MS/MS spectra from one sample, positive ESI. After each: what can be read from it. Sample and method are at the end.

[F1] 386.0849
+++ above 40% of base peak | 44.048 [C2H6N+]; 297.042; 269.042 [C15H9O5+]; 65.038 [C5H5+]; 304.148
++ 10-40% | 159.078 [C11H11O+]; 201.017; 241.048 [C14H9O4+]; 43.017 [C2H3O+]; 162.948
Identity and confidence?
Ion formula probably C19H16NO8+. This scan alone may not settle the call. Confidence 0.81. Elutes at 1.5 min.
Candidates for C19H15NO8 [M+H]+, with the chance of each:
  O=C(O)CN(CC(=O)O)Cc1cc2c(c(O)c1O)C(=O)c1ccccc1C2=O, p=0.24
  none of these, p=0.76

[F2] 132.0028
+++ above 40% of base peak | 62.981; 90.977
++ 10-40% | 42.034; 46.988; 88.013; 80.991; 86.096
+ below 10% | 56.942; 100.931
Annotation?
Reads as inorganic or metal-containing ion. Confidence 0.80. Elutes at 1.5 min.

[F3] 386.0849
+++ above 40% of base peak | 269.044 [C15H9O5+]; 44.048 [C2H6N+]; 241.047 [C14H9O4+]; 297.039 [C16H9O6+ (loss of C3H7NO2)]
++ 10-40% | 213.054 [C13H9O3+]; 279.063 [C17H11O4+]; 124.075 [C7H10NO+]; 253.047 [C15H9O4+]; 127.053 [C10H7+]; 195.080 [C14H11O+]
Best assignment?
Ion formula probably C19H16NO8+. Confidence 0.66. Elutes at 1.5 min.
Candidates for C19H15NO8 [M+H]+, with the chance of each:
  O=C(O)CN(CC(=O)O)Cc1cc2c(c(O)c1O)C(=O)c1ccccc1C2=O, p=0.34
  O=C(CCCOc1c2occc2cc2ccc(=O)oc12)ON1C(=O)CCC1=O, p=0.06
  none of these, p=0.60

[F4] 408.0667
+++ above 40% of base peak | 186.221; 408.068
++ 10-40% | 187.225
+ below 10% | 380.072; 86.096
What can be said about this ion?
Ion formula probably C19H15NNaO8+. Another ion of the same compound would help confirm this. Some main peaks are unassigned, so the spectrum may be mixed. Elutes at 1.5 min.

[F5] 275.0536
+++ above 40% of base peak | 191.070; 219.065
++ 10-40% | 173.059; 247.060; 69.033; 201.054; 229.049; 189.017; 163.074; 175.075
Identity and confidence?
Reads as metal adduct ion. Confidence 0.63. Elutes at 1.6 min.

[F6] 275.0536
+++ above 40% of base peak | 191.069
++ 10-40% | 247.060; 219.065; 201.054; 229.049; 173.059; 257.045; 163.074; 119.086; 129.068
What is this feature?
Reads as metal adduct ion. Confidence 0.63. Elutes at 1.6 min.

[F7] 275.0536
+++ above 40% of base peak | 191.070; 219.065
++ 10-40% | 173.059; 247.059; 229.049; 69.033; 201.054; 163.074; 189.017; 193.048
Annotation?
Reads as metal adduct ion. Confidence 0.63. Elutes at 1.6 min.

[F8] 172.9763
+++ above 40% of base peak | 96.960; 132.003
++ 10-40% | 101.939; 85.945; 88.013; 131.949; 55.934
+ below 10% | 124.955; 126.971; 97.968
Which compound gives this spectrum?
Reads as inorganic or metal-containing ion. Confidence 0.80. Elutes at 1.5 min.

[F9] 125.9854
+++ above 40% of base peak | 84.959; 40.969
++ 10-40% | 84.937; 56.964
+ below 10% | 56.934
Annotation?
Reads as inorganic or metal-containing ion. Confidence 0.80. Elutes at 1.5 min.

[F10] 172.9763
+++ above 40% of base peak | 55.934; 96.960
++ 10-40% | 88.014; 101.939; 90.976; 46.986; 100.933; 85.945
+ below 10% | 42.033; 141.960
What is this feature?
Reads as inorganic or metal-containing ion. Confidence 0.80. Elutes at 1.5 min.

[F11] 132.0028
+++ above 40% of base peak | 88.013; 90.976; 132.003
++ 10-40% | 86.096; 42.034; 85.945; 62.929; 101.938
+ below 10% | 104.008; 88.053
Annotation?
Probably not a sample metabolite as such: salt cluster ion, C3H4NO2Na2+. This scan alone may not settle the call. Confidence 0.95. Elutes at 1.5 min.

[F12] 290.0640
+++ above 40% of base peak | 290.065 [precursor]; 262.070 [C13H12NO5+ (loss of CO)]
++ 10-40% | 272.055 [C14H10NO5+ (loss of H2O)]; 234.076 [C12H12NO4+ (loss of C2O2)]
+ below 10% | 246.072; 244.059 [C13H10NO4+ (loss of CH2O2)]; 218.079 [C12H12NO3+ (loss of C2O3)]; 219.011; 69.033 [C4H5O+]; 188.066
Which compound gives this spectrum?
Ion formula probably C14H12NO6+. This scan alone may not settle the call. Confidence 0.79. Elutes at 1.5 min.

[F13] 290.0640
+++ above 40% of base peak | 234.075 [C12H12NO4+ (loss of C2O2)]; 262.071 [C13H12NO5+ (loss of CO)]; 206.081 [C11H12NO3+ (loss of C3O3)]
++ 10-40% | 218.080 [C12H12NO3+ (loss of C2O3)]; 244.059 [C13H10NO4+ (loss of CH2O2)]; 191.069 [C11H11O3+ (loss of C3HNO3)]; 216.063; 189.019; 272.053 [C14H10NO5+ (loss of H2O)]; 123.045 [C7H7O2+]
What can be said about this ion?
C14H12NO6+; most likely C14H11NO6 as [M+H]+. No structure assigned. Confidence 0.75. Elutes at 1.5 min.

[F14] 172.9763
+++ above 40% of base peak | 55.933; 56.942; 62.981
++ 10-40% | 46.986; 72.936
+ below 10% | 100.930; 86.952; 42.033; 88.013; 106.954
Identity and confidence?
Reads as inorganic or metal-containing ion. Confidence 0.80. Elutes at 1.5 min.

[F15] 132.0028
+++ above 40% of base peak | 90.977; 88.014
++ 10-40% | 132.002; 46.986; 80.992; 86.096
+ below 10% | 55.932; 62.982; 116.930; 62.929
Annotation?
Reads as inorganic or metal-containing ion. This scan alone may not settle the call. Confidence 0.75. Elutes at 1.5 min.

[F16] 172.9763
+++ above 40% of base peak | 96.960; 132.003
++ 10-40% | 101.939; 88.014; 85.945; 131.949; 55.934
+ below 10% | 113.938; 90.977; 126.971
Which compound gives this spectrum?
Reads as inorganic or metal-containing ion. Confidence 0.80. Elutes at 1.5 min.

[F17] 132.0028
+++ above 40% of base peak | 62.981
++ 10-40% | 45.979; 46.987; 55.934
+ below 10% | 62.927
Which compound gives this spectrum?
Reads as inorganic or metal-containing ion. Confidence 0.80. Elutes at 1.5 min.

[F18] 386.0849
+++ above 40% of base peak | 368.075 [C19H14NO7+ (loss of H2O)]
++ 10-40% | 386.085 [precursor]; 340.080 [C18H14NO6+ (loss of CH2O2)]; 44.049 [C2H6N+]
+ below 10% | 312.088 [C17H14NO5+ (loss of C2H2O3)]; 112.039 [C5H6NO2+]; 297.038 [C16H9O6+ (loss of C3H7NO2)]; 178.049 [C9H8NO3+]; 299.055 [C16H11O6+ (loss of C3H5NO2)]; 325.034 [C17H9O7+ (loss of C2H7NO)]
What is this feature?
Ion formula probably C19H16NO8+. Confidence 0.56. Elutes at 1.5 min.

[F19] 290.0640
+++ above 40% of base peak | 151.038 [C8H7O3+]; 161.059 [C10H9O2+]; 95.049 [C6H7O+]; 79.053 [C6H7+]; 85.028 [C4H5O2+]; 69.033 [C4H5O+]; 132.080; 107.050 [C7H7O+]; 128.061
++ 10-40% | 117.056
What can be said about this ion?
Ion formula probably C14H12NO6+. This scan alone may not settle the call. Confidence 0.79. Elutes at 1.5 min.

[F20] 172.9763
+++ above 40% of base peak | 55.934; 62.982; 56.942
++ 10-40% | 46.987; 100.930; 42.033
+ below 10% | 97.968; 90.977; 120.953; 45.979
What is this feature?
Reads as inorganic or metal-containing ion. Confidence 0.80. Elutes at 1.6 min.

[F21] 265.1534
+++ above 40% of base peak | 72.080 [C4H10N+]
++ 10-40% | 166.085 [C9H12NO2+ (loss of C5H9NO)]; 120.080 [C8H10N+]; 265.152 [precursor]
+ below 10% | 55.054 [C4H7+]; 86.096; 202.121
Best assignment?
[M+H]+ of C14H20N2O3; probably Valylphenylalanine, CC(C)C(N)C(=O)NC(Cc1ccccc1)C(=O)O or a near isomer. Confidence 0.77. Elutes at 1.5 min.
Candidates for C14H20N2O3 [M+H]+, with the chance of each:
  Valylphenylalanine, CC(C)C(N)C(=O)NC(Cc1ccccc1)C(=O)O, p=0.77
  none of these, p=0.23

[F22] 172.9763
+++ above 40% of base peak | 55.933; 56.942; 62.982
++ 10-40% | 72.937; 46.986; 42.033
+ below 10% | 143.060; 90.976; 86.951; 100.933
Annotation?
Reads as inorganic or metal-containing ion. Confidence 0.80. Elutes at 1.5 min.

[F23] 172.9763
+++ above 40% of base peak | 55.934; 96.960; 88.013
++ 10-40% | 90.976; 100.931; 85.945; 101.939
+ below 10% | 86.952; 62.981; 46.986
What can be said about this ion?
Reads as inorganic or metal-containing ion. Confidence 0.80. Elutes at 1.5 min.

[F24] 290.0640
+++ above 40% of base peak | 290.065 [precursor]; 262.069 [C13H12NO5+ (loss of CO)]
++ 10-40% | 272.054 [C14H10NO5+ (loss of H2O)]
+ below 10% | 234.074 [C12H12NO4+ (loss of C2O2)]; 217.048 [C12H9O4+ (loss of C2H3NO2)]; 160.049; 218.080 [C12H12NO3+ (loss of C2O3)]; 191.030; 246.077 [C13H12NO4+ (loss of CO2)]; 244.059 [C13H10NO4+ (loss of CH2O2)]
Best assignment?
Ion formula probably C14H12NO6+. This scan alone may not settle the call. Confidence 0.79. Elutes at 1.5 min.

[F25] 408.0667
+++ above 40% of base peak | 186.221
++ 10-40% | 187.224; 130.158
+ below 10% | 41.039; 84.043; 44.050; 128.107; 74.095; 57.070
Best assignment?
Ion formula probably C19H15NNaO8+. Another ion of the same compound would help confirm this. Some main peaks are unassigned, so the spectrum may be mixed. Elutes at 1.5 min.

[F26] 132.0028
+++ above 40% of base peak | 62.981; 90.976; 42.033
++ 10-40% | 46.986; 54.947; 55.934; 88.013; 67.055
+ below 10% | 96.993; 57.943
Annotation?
Reads as inorganic or metal-containing ion. Confidence 0.80. Elutes at 1.5 min.

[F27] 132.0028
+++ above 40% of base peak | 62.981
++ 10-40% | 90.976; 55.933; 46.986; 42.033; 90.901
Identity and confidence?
Reads as inorganic or metal-containing ion. Confidence 0.80. Elutes at 1.6 min.

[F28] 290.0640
+++ above 40% of base peak | 206.080 [C11H12NO3+ (loss of C3O3)]; 234.076 [C12H12NO4+ (loss of C2O2)]; 272.054 [C14H10NO5+ (loss of H2O)]; 244.058 [C13H10NO4+ (loss of CH2O2)]; 262.069 [C13H12NO5+ (loss of CO)]; 216.065 [C12H10NO3+ (loss of C2H2O3)]
++ 10-40% | 189.016; 218.080 [C12H12NO3+ (loss of C2O3)]; 190.086 [C11H12NO2+ (loss of C3O4)]; 189.053 [C11H9O3+]
What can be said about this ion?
Ion formula probably C14H12NO6+. Confidence 0.67. Elutes at 1.5 min.
Candidates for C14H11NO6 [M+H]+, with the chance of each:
  Cc1c(O)c2c(c3c1OC(C)(O)C3=O)C(=O)C=C(N)C2=O, p=0.05
  CC(C)=C1NC(=O)c2c1oc(=O)c1cc(O)c(O)c(O)c21 (in silico), p=0.05
  none of these, p=0.90

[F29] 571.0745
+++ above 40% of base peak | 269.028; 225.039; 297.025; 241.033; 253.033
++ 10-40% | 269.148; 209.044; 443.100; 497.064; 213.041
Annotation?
No confident match or formula. Elutes at 1.6 min.

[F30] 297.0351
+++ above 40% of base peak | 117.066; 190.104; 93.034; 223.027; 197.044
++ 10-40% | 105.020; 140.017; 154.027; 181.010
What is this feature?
Ion formula probably C14H10NaO6+. Another ion of the same compound would help confirm this. Some main peaks are unassigned, so the spectrum may be mixed. Elutes at 1.7 min.

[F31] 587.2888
+++ above 40% of base peak | 131.081 [C5H11N2O2+]; 313.000
++ 10-40% | 241.015; 173.092 [C7H13N2O3+]; 114.054 [C5H8NO2+]; 285.142; 257.012; 285.006; 70.065 [C4H8N+]; 56.964
What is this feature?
Composition C26H43N4O11+; not identified further. This scan alone may not settle the call. Confidence 0.94. Elutes at 1.6 min.

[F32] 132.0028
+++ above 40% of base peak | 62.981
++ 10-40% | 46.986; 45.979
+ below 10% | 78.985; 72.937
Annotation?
Reads as inorganic or metal-containing ion. Confidence 0.80. Elutes at 1.5 min.

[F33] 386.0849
+++ above 40% of base peak | 368.074 [C19H14NO7+ (loss of H2O)]
++ 10-40% | 340.080 [C18H14NO6+ (loss of CH2O2)]; 44.048 [C2H6N+]; 112.039 [C5H6NO2+]; 386.085 [precursor]; 297.035 [C16H9O6+ (loss of C3H7NO2)]; 312.086 [C17H14NO5+ (loss of C2H2O3)]
+ below 10% | 227.137; 86.096; 299.052 [C16H11O6+ (loss of C3H5NO2)]
Identity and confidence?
Ion formula probably C19H16NO8+. Confidence 0.56. Elutes at 1.5 min.

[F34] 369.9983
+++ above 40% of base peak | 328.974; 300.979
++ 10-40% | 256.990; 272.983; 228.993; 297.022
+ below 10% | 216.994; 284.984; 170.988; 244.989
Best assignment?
Reads as metal adduct ion. Confidence 0.51. Elutes at 1.6 min.

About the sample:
Sample origin: Penicillium atrosanguineum
Mass spectrometer: 6545 Q-TOF LC/MS
Preparation in this study: Cultures grown 11 days at 25 C, extracted with methanol or diluted in acetonitrile, analysed by LC-MS on an Agilent 6545 Q-TOF.
This injection: time: 11 days; strain: 34669; genotype: wild type; extract: methanol 1:1; medium: PDB MP
Dataset: Phoenicin switch: Penicillium atrosanguineum on various growth media dataset 2
